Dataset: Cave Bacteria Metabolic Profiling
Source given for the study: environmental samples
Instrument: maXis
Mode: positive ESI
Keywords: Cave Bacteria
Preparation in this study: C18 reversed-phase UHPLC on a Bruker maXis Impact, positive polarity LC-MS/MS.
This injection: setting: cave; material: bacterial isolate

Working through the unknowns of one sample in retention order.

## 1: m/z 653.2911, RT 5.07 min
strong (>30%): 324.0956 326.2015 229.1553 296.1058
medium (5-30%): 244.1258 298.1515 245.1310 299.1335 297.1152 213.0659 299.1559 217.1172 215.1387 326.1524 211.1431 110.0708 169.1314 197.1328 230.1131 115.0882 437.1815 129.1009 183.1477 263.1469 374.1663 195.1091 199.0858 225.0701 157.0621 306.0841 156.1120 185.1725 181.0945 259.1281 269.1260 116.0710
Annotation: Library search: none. No formula scored well. Fragments with one fitting formula: 116.0710 C5H10NO2+, 115.0882 C5H11N2O+.

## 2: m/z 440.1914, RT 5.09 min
strong (>30%): 280.1431
medium (5-30%): 281.1461 185.0714 [C11H9N2O+] 213.0656 [C12H9N2O2+] 167.0612 [C11H7N2+] 195.0562 [C12H7N2O+] 129.0994
weak (<5%): 308.1385 84.0807 [C5H10N+] 282.1518 186.0731 214.0633 168.0589 262.1336 224.0814 110.0708 266.1251 182.1930 196.0555 136.0750 155.1169 230.1178 309.1435 159.0914 280.2072 345.1221 138.0547 134.0737 136.0980 314.1199 381.1387 126.0610 319.1143 95.0644 272.1869 86.1017
Annotation: Ion C22H26N5O5+, likely [M+H]+ of C22H25N5O5; structure open. Estimated probability 0.77.
Chance of each structure for C22H25N5O5 [M+H]+: CC(C)CC(NC(=O)c1cc2c(cn1)[nH]c1ccccc12)C(=O)NC(CC(N)=O)C(=O)O (in silico) 0.18; none of these 0.82

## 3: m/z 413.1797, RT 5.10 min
strong (>30%): 266.1270 [C16H16N3O+] 120.0799 [C8H10N+]
medium (5-30%): 213.0671 [C12H9N2O2+] 110.0693 167.0605 [C11H7N2+] 115.0829 267.1351 129.1009 [C6H13N2O+] 195.0537 315.1107 273.0993 367.1920 226.1161 [C10H16N3O3+] 244.1260 185.0734 324.1325 [C18H18N3O3+ (loss of C3H7NO2)] 215.1436 [C15H19O+] 99.0928 [C5H11N2+] 111.0775 352.1379 114.1402 274.1054 [C15H16NO4+] 273.1278 130.0482 183.1064 283.0729 103.0574 158.0606 [C10H8NO+] 162.1006 289.1754 247.1221 166.0839 199.1046 [C4H15N4O5+] 306.1210 196.0700 [C8H10N3O3+] 283.1703 [C19H23O2+]
Annotation: [M+H]+ of C21H24N4O5; a weak lead is CC(C)C(NC(=O)c1cc2c(cn1)[nH]c1ccccc12)C(=O)NC(C(=O)O)C(C)O or something close to it. This scan alone may not settle the call. Estimated probability 0.68.
Chance of each structure for C21H24N4O5 [M+H]+: CC(C)C(NC(=O)c1cc2c(cn1)[nH]c1ccccc12)C(=O)NC(C(=O)O)C(C)O 0.68; none of these 0.32

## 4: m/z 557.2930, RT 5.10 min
strong (>30%): 263.1380 360.1906 308.1391 [C18H18N3O2+]
medium (5-30%): 281.1408 [C16H17N4O+] 217.1370 280.1439 [C17H18N3O+] 110.0703 [C5H8N3+] 211.1477 [C16H19+] 295.1633 257.1382 [C14H17N4O+] 296.1624 [C19H22NO2+] 166.0814 129.1001 264.1413 120.0789 181.1014 [C14H13+] 167.1156 265.1187 167.0896 486.7086 185.1428 245.1145 324.1296 139.0880 [C7H11N2O+] 126.0507 84.0920 286.0135 278.1615 361.1969 303.1562 304.0869 309.2036 385.8509 229.1524 363.6961 111.0618
Annotation: Ion formula probably C36H37N4O2+. Another ion of the same compound would help confirm this. Estimated probability 0.66.

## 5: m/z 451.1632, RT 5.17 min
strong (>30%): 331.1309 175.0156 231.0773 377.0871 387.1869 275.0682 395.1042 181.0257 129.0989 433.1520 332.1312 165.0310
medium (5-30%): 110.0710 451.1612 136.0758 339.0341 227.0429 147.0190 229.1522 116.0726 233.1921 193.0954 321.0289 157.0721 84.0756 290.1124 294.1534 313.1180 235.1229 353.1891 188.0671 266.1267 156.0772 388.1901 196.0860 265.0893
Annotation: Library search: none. Formula candidates: C21H28N2O7P+ 0.16. Precursor loses H2O to 433.1520, C4H8 to 395.1042, H3PO4 to 353.1891. Fragments with one fitting formula: 116.0726 C5H10NO2+.

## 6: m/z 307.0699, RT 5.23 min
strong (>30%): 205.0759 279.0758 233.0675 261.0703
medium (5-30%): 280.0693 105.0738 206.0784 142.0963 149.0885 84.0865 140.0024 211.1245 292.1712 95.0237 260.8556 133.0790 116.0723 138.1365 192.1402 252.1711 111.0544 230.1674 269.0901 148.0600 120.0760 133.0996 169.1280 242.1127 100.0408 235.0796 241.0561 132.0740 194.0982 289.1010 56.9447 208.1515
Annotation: Ion formula probably C17H11N2O4+. Much of the strong signal is not assigned to this ion.

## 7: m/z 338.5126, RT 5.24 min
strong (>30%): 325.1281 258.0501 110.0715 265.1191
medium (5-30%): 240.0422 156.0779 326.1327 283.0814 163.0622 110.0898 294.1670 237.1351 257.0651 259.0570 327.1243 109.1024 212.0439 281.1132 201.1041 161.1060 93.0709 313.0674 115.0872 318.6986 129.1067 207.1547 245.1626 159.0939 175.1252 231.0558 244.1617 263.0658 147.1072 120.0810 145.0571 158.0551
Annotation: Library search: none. No formula scored well. Fragments with one fitting formula: 115.0872 C5H11N2O+, 109.1024 C8H13+, 93.0709 C7H9+.

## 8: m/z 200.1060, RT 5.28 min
strong (>30%): 109.0509
medium (5-30%): 108.0435 [C6H6NO+ (loss of C7H8)] 106.0653 [C7H8N+ (loss of C6H6O)] 152.0631 200.1033 107.0725 154.0670 [C11H8N+ (loss of C2H6O)] 198.0916 110.0584 [C6H8NO+ (loss of C7H6)] 80.0497 [C5H6N+] 156.1418 71.9007 123.1191 143.0791 130.0671 [C9H8N+ (loss of C4H6O)] 198.1429 115.0539 [C9H7+ (loss of C4H7NO)] 160.0557 91.0506 129.0648 156.0796 [C11H10N+ (loss of C2H4O)] 184.0820 155.0714 159.0865 102.0470 131.0734 153.0648 174.9026 185.0777 133.0836 151.1208 107.0485 [C7H7O+ (loss of C6H7N)] 149.0946 110.0743 128.0558 142.0561
Annotation: Ion C13H14NO+, likely [M+H]+ of C13H13NO; structure open. Estimated probability 0.81.
Chance of each structure for C13H13NO [M+H]+: p-(p-Toluidino)phenol, Cc1ccc(Nc2ccc(O)cc2)cc1 0.21; none of these 0.79

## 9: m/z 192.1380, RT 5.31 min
strong (>30%): 119.0493 [C8H7O+ (loss of C4H11N)] 91.0540 [C7H7+]
medium (5-30%): 192.1364 [precursor] 109.0641 [C7H9O+ (loss of C5H9N)] 120.0499 135.0443 92.0580 130.0739 107.0500 [C7H7O+ (loss of C5H11N)] 79.0550 [C6H7+] 118.0642 [C8H8N+ (loss of C4H10O)] 90.0450 100.0720 110.0691 144.0412 152.0802 123.0885
weak (<5%): 130.0105 132.9209 134.9198 137.0942 114.9465 131.0825 97.9642 134.0554 105.0690 [C8H9+ (loss of C4H9NO)] 120.8709 175.1472 133.9288 141.8927 146.0978 166.0125 165.9918 142.0206 98.9820 121.0523
Annotation: The ion is C12H18NO+. This scan alone may not settle the call. Estimated probability 0.98.

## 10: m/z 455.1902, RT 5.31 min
strong (>30%): 280.1439 [C17H18N3O+]
medium (5-30%): 212.0809 [C12H10N3O+] 213.0655 [C12H9N2O2+] 281.1463 296.1024 [C16H14N3O3+] 167.0597 [C11H7N2+] 185.0708 [C11H9N2O+] 110.0717 [C5H8N3+] 297.1048 262.1335 [C17H16N3+] 195.0549 [C12H7N2O+] 308.1370
weak (<5%): 214.0694 224.0799 129.1008 226.1187 324.1010 280.1988 309.1420 149.0218 298.1063 263.1334 282.1516 223.1560 247.0961 278.0954 183.1519 308.7041 231.1335 235.1189 199.1122 112.0875 259.1378 186.0763 262.0353 148.1133
Annotation: Ion formula probably C23H27N4O6+. Estimated probability 0.53.

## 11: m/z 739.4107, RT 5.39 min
strong (>30%): 229.1538 301.1270
medium (5-30%): 183.1481 273.1327 398.1794 439.2890 230.1548 188.0441 211.1420 302.1327 399.1826 130.1034 469.1750 314.1676 230.1087 235.1153 646.8264 231.1619 512.2654 574.3657 295.1723 729.3928 154.0130 [C6H4NO4+] 186.1225 577.2992 201.1218 432.2330 136.0790 513.2722 477.1852 461.1643 616.6424 185.9063 233.1535 275.1365 202.9819
Annotation: Ion C37H55N8O8+, likely [M+H]+ of C37H54N8O8; structure open. This scan alone may not settle the call. Estimated probability 0.74.

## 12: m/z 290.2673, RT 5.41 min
strong (>30%): 242.2470 [C15H32NO+ (loss of CH4O2)]
medium (5-30%): 290.2686 [precursor] 243.2504 88.0746 [C4H10NO+] 86.0648 110.0729 151.0898 131.0802 99.0888 272.2612 [C16H34NO2+ (loss of H2O)] 149.0994 129.1055 112.0854 156.0797 246.2438 [C14H32NO2+ (loss of C2H4O)] 149.0703 182.0804 122.0770
weak (<5%): 210.2244 107.0896 171.1272 213.1308 113.9937 115.0829 145.0449 242.2922 109.1004 [C8H13+] 168.0984 136.0095 92.0688 [C3H10NO2+] 288.2935 141.0297 221.0704 123.0793 [C8H11O+] 161.1439 162.0713
Annotation: Ion formula probably C16H36NO3+. This scan alone may not settle the call. Estimated probability 0.85.

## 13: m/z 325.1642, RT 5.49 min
strong (>30%): 280.1425 [C17H18N3O+ (loss of CH3NO)] 185.0703 [C11H9N2O+] 167.0613 [C11H7N2+] 213.0656 [C12H9N2O2+]
medium (5-30%): 195.0531 [C12H7N2O+] 262.1318 [C17H16N3+ (loss of CH5NO2)] 186.0753 281.1426 [C16H17N4O+ (loss of C2H4O)] 168.0649 95.0857 [C7H11+] 209.0358 143.0957 142.1391 103.0756 [C5H11O2+] 171.1116 [C8H15N2O2+] 268.0999 185.1112 255.1027 323.1675 141.0510 149.1286 267.1081 143.8600 196.0688 173.0787 179.1154 115.9568 238.9714 134.0692 135.0376 225.0873 233.0352 245.1440 269.1424 [C15H17N4O+ (loss of C3H4O)] 109.0568 138.1622
Annotation: Ion C18H21N4O2+, likely [M+H]+ of C18H20N4O2; structure open. This scan alone may not settle the call. Estimated probability 0.73.

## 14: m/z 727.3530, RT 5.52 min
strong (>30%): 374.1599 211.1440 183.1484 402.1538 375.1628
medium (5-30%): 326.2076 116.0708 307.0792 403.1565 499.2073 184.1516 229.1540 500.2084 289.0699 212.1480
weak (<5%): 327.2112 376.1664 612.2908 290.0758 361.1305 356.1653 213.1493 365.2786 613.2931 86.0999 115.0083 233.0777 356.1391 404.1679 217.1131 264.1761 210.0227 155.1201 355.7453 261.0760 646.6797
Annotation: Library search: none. No formula scored well. Fragments with one fitting formula: 116.0708 C5H10NO2+.

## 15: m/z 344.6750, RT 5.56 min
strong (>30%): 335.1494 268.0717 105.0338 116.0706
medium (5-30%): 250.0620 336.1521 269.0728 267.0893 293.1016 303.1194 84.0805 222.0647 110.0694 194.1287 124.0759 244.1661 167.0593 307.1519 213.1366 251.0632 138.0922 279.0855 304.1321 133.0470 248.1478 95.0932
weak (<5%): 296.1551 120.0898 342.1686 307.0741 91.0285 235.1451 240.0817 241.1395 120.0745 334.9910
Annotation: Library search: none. No formula scored well. Fragments with one fitting formula: 116.0706 C5H10NO2+, 84.0805 C5H10N+.

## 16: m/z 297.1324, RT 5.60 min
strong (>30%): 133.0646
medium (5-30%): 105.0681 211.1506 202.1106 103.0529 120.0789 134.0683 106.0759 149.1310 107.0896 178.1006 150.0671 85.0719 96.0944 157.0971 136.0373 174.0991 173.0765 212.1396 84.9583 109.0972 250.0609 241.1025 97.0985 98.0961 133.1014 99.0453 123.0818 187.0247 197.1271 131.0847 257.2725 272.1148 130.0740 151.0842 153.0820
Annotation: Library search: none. No formula scored well. Fragments with one fitting formula: 98.0961 C6H12N+.
